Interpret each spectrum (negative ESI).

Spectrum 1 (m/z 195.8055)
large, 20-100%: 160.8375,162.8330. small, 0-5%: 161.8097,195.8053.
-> Likely inorganic or metal-containing ion. (p = 0.80). RT 291 s. Collision energy 13.2.

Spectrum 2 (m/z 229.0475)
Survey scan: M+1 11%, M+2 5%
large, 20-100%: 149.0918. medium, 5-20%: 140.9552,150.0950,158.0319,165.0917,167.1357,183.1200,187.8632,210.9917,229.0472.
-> Precursor loses SO3 to 149.0918. RT 291 s. Collision energy 16.

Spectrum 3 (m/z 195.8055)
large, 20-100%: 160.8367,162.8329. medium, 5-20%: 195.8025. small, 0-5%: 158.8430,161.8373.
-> Likely inorganic or metal-containing ion. (p = 0.80). RT 314 s. Collision energy 13.2.

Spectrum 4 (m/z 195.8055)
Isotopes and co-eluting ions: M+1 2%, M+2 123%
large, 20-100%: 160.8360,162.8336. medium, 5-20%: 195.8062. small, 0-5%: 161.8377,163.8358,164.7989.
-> Likely inorganic or metal-containing ion. (p = 0.80). RT 338 s. Collision energy 13.2.

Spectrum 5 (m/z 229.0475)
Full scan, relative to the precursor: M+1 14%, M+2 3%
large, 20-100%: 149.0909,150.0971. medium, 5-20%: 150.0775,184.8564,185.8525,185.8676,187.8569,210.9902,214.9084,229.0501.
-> Precursor loses SO3 to 149.0909. RT 339 s. Collision energy 16.

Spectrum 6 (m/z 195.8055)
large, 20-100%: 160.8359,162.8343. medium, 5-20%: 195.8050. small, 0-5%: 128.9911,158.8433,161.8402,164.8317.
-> Likely inorganic or metal-containing ion. (p = 0.80). RT 360 s. Collision energy 13.2.

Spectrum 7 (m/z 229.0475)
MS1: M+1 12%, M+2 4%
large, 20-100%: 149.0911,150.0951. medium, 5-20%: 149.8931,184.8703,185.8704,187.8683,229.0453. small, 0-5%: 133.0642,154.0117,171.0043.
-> Precursor loses SO3 to 149.0911. RT 361 s. Collision energy 16.

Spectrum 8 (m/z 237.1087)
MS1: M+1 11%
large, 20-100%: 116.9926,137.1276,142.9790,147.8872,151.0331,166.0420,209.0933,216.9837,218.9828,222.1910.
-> No confident match or formula. RT 366 s. Collision energy 16.5.

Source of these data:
Organism or sample type: Homo sapiens
Acquired on: Agilent 6550 QTOF
Preparation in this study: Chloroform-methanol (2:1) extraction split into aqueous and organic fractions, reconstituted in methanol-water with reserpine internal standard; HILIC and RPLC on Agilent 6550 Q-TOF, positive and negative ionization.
Method: RPLC negative mode
Material: follicular fluid
Sample: fertility status: Control; sample source: Follicular fluid
Dataset: Dysregulated Follicular Fluid Metabolism in Women with Unexplained Infertility
Accession: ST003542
